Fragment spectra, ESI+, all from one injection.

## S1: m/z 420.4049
85.1014 [19] = C6H13+
89.0599 [100]
107.0704 [6] = C4H11O3+
133.0860 [26]
151.0966 [59] = C6H15O4+
171.1385 [4] = C10H19O2+
403.3780 [10] = C24H51O4+ (NH3 lost)
Assignment: [M+NH4]+ of C24H50O4; a weak lead is 2-[2-(2-octadecoxyethoxy)ethoxy]ethanol, CCCCCCCCCCCCCCCCCCOCCOCCOCCO or something close to it. Retention 764 s.
Possible structures for C24H50O4 [M+NH4]+ (probability): 2-[2-(2-octadecoxyethoxy)ethoxy]ethanol, CCCCCCCCCCCCCCCCCCOCCOCCOCCO 65%; CC(C)CCCCCCCCCCCCCCCOCCOCCOCCO (in silico) 3%; something else 32%

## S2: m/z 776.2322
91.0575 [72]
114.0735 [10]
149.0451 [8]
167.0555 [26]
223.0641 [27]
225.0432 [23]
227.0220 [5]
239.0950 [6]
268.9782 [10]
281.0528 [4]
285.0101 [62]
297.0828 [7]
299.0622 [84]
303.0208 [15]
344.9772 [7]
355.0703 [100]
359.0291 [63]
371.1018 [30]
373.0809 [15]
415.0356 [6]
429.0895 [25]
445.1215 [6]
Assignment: Reads as siloxane background ion. Retention 757 s.

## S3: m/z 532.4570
85.1013 [9] = C6H13+
87.0442 [6] = C4H7O2+
89.0598 [100]
99.0806 [6] = C6H11O+
133.0860 [96]
151.0966 [8] = C6H15O4+
177.1122 [10]
195.1228 [6] = C8H19O5+
231.1593 [5] = C12H23O4+
239.1492 [91] = C10H23O6+
309.2789 [13]
435.3684 [32] = C24H51O6+ (C6H11N lost)
Assignment: Ion C30H62NO6+, likely [M+NH4]+ of C30H58O6; structure open. Retention 757 s.

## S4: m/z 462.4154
81.0701 [16] = C6H9+
83.0857 [9] = C6H11+
85.0650 [88] = C5H9O+
85.1013 [6] = C6H13+
87.0442 [39] = C4H7O2+
89.0598 [100]
97.0649 [6] = C6H9O+
97.1013 [10] = C7H13+
99.0805 [50] = C6H11O+
107.0704 [23] = C4H11O3+
111.1170 [6] = C8H15+
117.0912 [5] = C6H13O2+
119.0704 [5] = C5H11O3+
157.1223 [8] = C9H17O2+
173.1174 [71] = C9H17O3+
187.1330 [28] = C10H19O3+
205.1436 [8] = C10H21O4+
255.2686 [7] = C17H35O+
309.3156 [6]
Assignment: Ion C26H56NO5+, likely [M+NH4]+ of C26H52O5; structure open. Retention 759 s.

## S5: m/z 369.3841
324.3264 [100] = C21H42NO+ (C2H7N lost)
369.3853 [59] = C23H49N2O+ (precursor)
Assignment: [M+H]+ of C23H48N2O; a weak lead is Stearamidopropyl dimethylamine, CCCCCCCCCCCCCCCCCC(=O)NCCCN(C)C or something close to it. Retention 776 s.
Possible structures for C23H48N2O [M+H]+ (probability): Stearamidopropyl dimethylamine, CCCCCCCCCCCCCCCCCC(=O)NCCCN(C)C 43%; something else 57%

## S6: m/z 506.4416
85.0649 [8] = C5H9O+
85.1013 [5] = C6H13+
87.0441 [11] = C4H7O2+
89.0598 [49]
99.0805 [14] = C6H11O+
133.0860 [75]
151.0965 [4] = C6H15O4+
217.1436 [7] = C11H21O4+
231.1593 [11] = C12H23O4+
249.1697 [5] = C12H25O5+
283.2634 [100]
309.3153 [4]
Assignment: Best ion formula, uncertain: C28H60NO6+. Retention 755 s.

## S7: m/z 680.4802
327.0783 [15] = C18H16O4P+
383.1411 [34] = C22H24O4P+
439.2036 [62] = C26H32O4P+
495.2663 [100] = C30H40O4P+ (C12H27N lost)
551.3286 [45] = C34H48O4P+ (C8H19N lost)
607.3917 [45] = C38H56O4P+ (C4H11N lost)
663.4540 [26] = C42H64O4P+ (NH3 lost)
Assignment: [M+NH4]+ of C42H63O4P, probably Tris(2,4-di-tert-butylphenyl)phosphate, CC(C)(C)c1ccc(OP(=O)(Oc2ccc(C(C)(C)C)cc2C(C)(C)C)Oc2ccc(C(C)(C)C)cc2C(C)(C)C)c(C(C)(C)C)c1. Class: Organic phosphoric acids and derivatives. Retention 781 s.
Possible structures for C42H63O4P [M+NH4]+ (probability): Tris(2,4-di-tert-butylphenyl)phosphate, CC(C)(C)c1ccc(OP(=O)(Oc2ccc(C(C)(C)C)cc2C(C)(C)C)Oc2ccc(C(C)(C)C)cc2C(C)(C)C)c(C(C)(C)C)c1 84%; something else 16%

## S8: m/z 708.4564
85.1013 [14] = C6H13+
87.0442 [7] = C4H7O2+
89.0598 [100] = C4H9O2+
133.0860 [70]
177.1123 [20] = C8H17O4+
383.1411 [12]
415.2542 [17] = C18H39O10+
439.2036 [21]
440.2073 [9]
441.2093 [7]
495.2662 [38]
496.2706 [17]
497.2726 [19]
551.3282 [17]
552.3339 [6]
553.3348 [12]
607.3914 [19]
609.3984 [17]
611.4733 [18] = C32H67O10+ (H3NO3S lost)
628.4996 [16]
663.4540 [14]
665.4595 [10]
Assignment: Ion C32H70NO13S+, likely [M+NH4]+ of C32H66O13S; structure open. This scan alone may not settle the call. Retention 783 s.
Possible structures for C32H66O13S [M+NH4]+ (probability): CCCCCCCCCCCCCCOCCOCCOCCOCCOCCOCCOCCOCCOCCOS(=O)(=O)O 40%; something else 60%

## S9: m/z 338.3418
81.0700 [41] = C6H9+
83.0857 [67] = C6H11+
85.1013 [16] = C6H13+
93.0699 [19] = C7H9+
95.0856 [47] = C7H11+
97.0648 [18] = C6H9O+
97.1012 [66] = C7H13+
100.0757 [22] = C5H10NO+
107.0856 [22] = C8H11+
109.1012 [32] = C8H13+
111.0805 [19] = C7H11O+
111.1168 [35] = C8H15+
114.0914 [24] = C6H12NO+
121.1012 [32] = C9H13+
123.1168 [16] = C9H15+
128.1070 [14] = C7H14NO+
135.1169 [40] = C10H15+
149.1325 [26] = C11H17+ (C11H27NO lost)
163.1481 [15] = C12H19+ (C10H25NO lost)
303.3047 [36] = C22H39+ (H2O + NH3 lost)
321.3154 [46] = C22H41O+ (NH3 lost)
338.3419 [100] = C22H44NO+ (precursor)
Assignment: Ion C22H44NO+, likely [M+H]+ of C22H43NO; structure open. Class: Fatty Acyls. Retention 754 s.

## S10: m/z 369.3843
324.3266 [100] = C21H42NO+ (C2H7N lost)
369.3853 [62] = C23H49N2O+ (precursor)
Assignment: Likely Stearamidopropyl dimethylamine, CCCCCCCCCCCCCCCCCC(=O)NCCCN(C)C or a close isomer (C23H48N2O, [M+H]+). Class: Fatty Acyls. Retention 745 s.
Possible structures for C23H48N2O [M+H]+ (probability): Stearamidopropyl dimethylamine, CCCCCCCCCCCCCCCCCC(=O)NCCCN(C)C 81%; something else 19%

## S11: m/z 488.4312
81.0701 [8] = C6H9+
85.0650 [26] = C5H9O+
85.1013 [6] = C6H13+
87.0442 [13] = C4H7O2+
89.0598 [90]
99.0806 [15] = C6H11O+
107.0704 [13] = C4H11O3+
133.0860 [37]
151.0967 [6] = C6H15O4+
173.1175 [22] = C9H17O3+
177.1125 [8]
187.1331 [7] = C10H19O3+
195.1228 [100] = C8H19O5+
391.3422 [24] = C22H47O5+ (C6H11N lost)
Assignment: Best ion formula, uncertain: C28H58NO5+. Retention 760 s.

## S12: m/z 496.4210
85.1014 [14] = C6H13+
89.0598 [100]
121.0649 [11] = C8H9O+
133.0860 [62]
165.0912 [10] = C10H13O2+
177.1123 [17]
227.1281 [22] = C12H19O4+
239.1489 [4] = C10H23O6+
283.1756 [37] = C12H27O7+
479.3952 [7] = C26H55O7+ (NH3 lost)
Assignment: [M+NH4]+ of C26H54O7; a weak lead is 3,6,9,12,15,18-Hexaoxadotriacontan-1-ol, CCCCCCCCCCCCCCOCCOCCOCCOCCOCCOCCO or something close to it. Class: Organooxygen compounds. Retention 755 s.
Possible structures for C26H54O7 [M+NH4]+ (probability): 3,6,9,12,15,18-Hexaoxadotriacontan-1-ol, CCCCCCCCCCCCCCOCCOCCOCCOCCOCCOCCO 35%; something else 65%

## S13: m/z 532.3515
85.1013 [8] = C6H13+
87.0442 [6] = C4H7O2+
89.0598 [95] = C4H9O2+
99.0805 [7] = C6H11O+
133.0860 [100]
151.0965 [7] = C6H15O4+
177.1123 [11] = C8H17O4+
195.1226 [5] = C8H19O5+
231.1593 [5] = C12H23O4+
239.1491 [83] = C10H23O6+
309.2791 [15]
435.3684 [27] = C24H51O6+ (H3NO3S lost)
Assignment: [M+NH4]+ of C24H50O9S; a weak lead is CCCCCCCCCCCCCCOCCOCCOCCOCCOCCOS(=O)(=O)O or something close to it. Retention 757 s.
Possible structures for C24H50O9S [M+NH4]+ (probability): CCCCCCCCCCCCCCOCCOCCOCCOCCOCCOS(=O)(=O)O 55%; something else 45%

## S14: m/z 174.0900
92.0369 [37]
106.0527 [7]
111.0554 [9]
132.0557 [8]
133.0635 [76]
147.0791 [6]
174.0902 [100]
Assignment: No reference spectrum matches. No formula scored well. Small ions: 132.0557 C7H6N3+. Retention 772 s.

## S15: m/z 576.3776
85.1013 [12] = C6H13+
89.0598 [100] = C4H9O2+
133.0860 [61]
177.1123 [23] = C8H17O4+
195.1226 [4] = C8H19O5+
239.1495 [5] = C10H23O6+
283.1754 [52] = C12H27O7+
479.3946 [27] = C26H55O7+ (H3NO3S lost)
496.4212 [4]
Assignment: [M+NH4]+ of C26H54O10S; a weak lead is CCCCCCCCCCCCCCOCCOCCOCCOCCOCCOCCOS(=O)(=O)O or something close to it. Retention 754 s.
Possible structures for C26H54O10S [M+NH4]+ (probability): CCCCCCCCCCCCCCOCCOCCOCCOCCOCCOCCOS(=O)(=O)O 52%; something else 48%

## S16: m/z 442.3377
85.1015 [4] = C6H13+
89.0597 [5] = C4H9O2+
99.0804 [5] = C6H11O+
101.0963 [6] = C6H13O+
109.1013 [5] = C8H13+
115.0755 [13] = C6H11O2+
117.0548 [24] = C5H9O3+
117.0911 [100] = C6H13O2+
165.0914 [4] = C10H13O2+
175.1330 [43] = C9H19O3+
233.1758 [12] = C12H25O4+
299.1509 [4]
325.3302 [6]
425.3117 [10] = C21H45O8+ (NH3 lost)
Assignment: Likely PPG (7), CC(O)COC(C)COC(C)COC(C)COC(C)COC(C)COC(C)CO or a close isomer (C21H44O8, [M+NH4]+). Retention 777 s.
Possible structures for C21H44O8 [M+NH4]+ (probability): PPG (7), CC(O)COC(C)COC(C)COC(C)COC(C)COC(C)COC(C)CO 37%; CC(O)COCC(C)OCC(C)OCC(C)OCC(C)OCC(C)OCC(C)O 4%; something else 59%

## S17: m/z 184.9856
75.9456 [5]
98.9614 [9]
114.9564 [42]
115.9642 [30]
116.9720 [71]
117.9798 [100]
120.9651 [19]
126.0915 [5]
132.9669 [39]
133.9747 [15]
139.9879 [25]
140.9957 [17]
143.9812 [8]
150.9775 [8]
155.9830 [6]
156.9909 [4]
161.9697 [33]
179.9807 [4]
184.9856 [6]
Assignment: Reads as inorganic or metal-containing ion. Retention 772 s.

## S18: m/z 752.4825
85.1013 [16] = C6H13+
87.0442 [9] = C4H7O2+
89.0598 [100] = C4H9O2+
117.0911 [8] = C6H13O2+
133.0860 [64]
177.1123 [22] = C8H17O4+
197.2271 [5] = C14H29+
221.1387 [4] = C10H21O5+
459.2808 [10] = C20H43O11+
655.5013 [13] = C34H71O11+ (H3NO3S lost)
672.5278 [16]
Assignment: [M+NH4]+ of C34H70O14S; a weak lead is CCCCCCCCCCCCCCOCCOCCOCCOCCOCCOCCOCCOCCOCCOCCOS(=O)(=O)O or something close to it. Retention 783 s.
Possible structures for C34H70O14S [M+NH4]+ (probability): CCCCCCCCCCCCCCOCCOCCOCCOCCOCCOCCOCCOCCOCCOCCOS(=O)(=O)O 57%; something else 43%

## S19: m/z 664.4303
85.1013 [12] = C6H13+
87.0441 [4] = C4H7O2+
89.0598 [100] = C4H9O2+
133.0860 [69]
177.1124 [24] = C8H17O4+
197.2272 [4] = C14H29+
221.1390 [4] = C10H21O5+
371.2280 [26] = C16H35O9+
567.4465 [20] = C30H63O9+ (H3NO3S lost)
584.4729 [13]
Assignment: [M+NH4]+ of C30H62O12S; a weak lead is CCCCCCCCCCCCCCOCCOCCOCCOCCOCCOCCOCCOCCOS(=O)(=O)O or something close to it. Class: Organic sulfuric acids and derivatives. Retention 767 s.
Possible structures for C30H62O12S [M+NH4]+ (probability): CCCCCCCCCCCCCCOCCOCCOCCOCCOCCOCCOCCOCCOS(=O)(=O)O 69%; something else 31%

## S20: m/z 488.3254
81.0700 [5] = C6H9+
83.0857 [5] = C6H11+
85.0650 [13] = C5H9O+
85.1014 [6] = C6H13+
87.0441 [6] = C4H7O2+
89.0598 [80] = C4H9O2+
95.0857 [4] = C7H11+
99.0805 [8] = C6H11O+
107.0703 [10] = C4H11O3+
133.0860 [37]
151.0967 [7] = C6H15O4+
173.1175 [10] = C9H17O3+
177.1122 [8] = C8H17O4+
195.1229 [100] = C8H19O5+
283.2635 [10]
309.2790 [34] = C20H37O2+ (C2H13NO6S lost)
391.3422 [29] = C22H47O5+ (H3NO3S lost)
Assignment: Likely CCCCCCCCCCCCCCOCCOCCOCCOCCOS(=O)(=O)O or a close isomer (C22H46O8S, [M+NH4]+). Retention 762 s.
Possible structures for C22H46O8S [M+NH4]+ (probability): CCCCCCCCCCCCCCOCCOCCOCCOCCOS(=O)(=O)O 71%; something else 29%

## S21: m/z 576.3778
85.1013 [14] = C6H13+
89.0598 [100] = C4H9O2+
133.0860 [62]
177.1122 [19] = C8H17O4+
283.1754 [39] = C12H27O7+
479.3944 [40] = C26H55O7+ (H3NO3S lost)
496.4215 [5]
Assignment: [M+NH4]+ of C26H54O10S; a weak lead is CCCCCCCCCCCCCCOCCOCCOCCOCCOCCOCCOS(=O)(=O)O or something close to it. Retention 784 s.
Possible structures for C26H54O10S [M+NH4]+ (probability): CCCCCCCCCCCCCCOCCOCCOCCOCCOCCOCCOS(=O)(=O)O 53%; something else 47%

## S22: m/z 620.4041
85.1013 [11] = C6H13+
89.0598 [100] = C4H9O2+
133.0860 [76]
177.1123 [20] = C8H17O4+
221.1383 [5] = C10H21O5+
239.1490 [5] = C10H23O6+
327.2016 [41] = C14H31O8+
523.4206 [27] = C28H59O8+ (H3NO3S lost)
540.4469 [10]
Assignment: Likely CCCCCCCCCCCCCCOCCOCCOCCOCCOCCOCCOCCOS(=O)(=O)O or a close isomer (C28H58O11S, [M+NH4]+). Retention 765 s.
Possible structures for C28H58O11S [M+NH4]+ (probability): CCCCCCCCCCCCCCOCCOCCOCCOCCOCCOCCOCCOS(=O)(=O)O 71%; something else 29%

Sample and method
Source given for the study: environmental samples
Acquired on: Q Exactive
Material: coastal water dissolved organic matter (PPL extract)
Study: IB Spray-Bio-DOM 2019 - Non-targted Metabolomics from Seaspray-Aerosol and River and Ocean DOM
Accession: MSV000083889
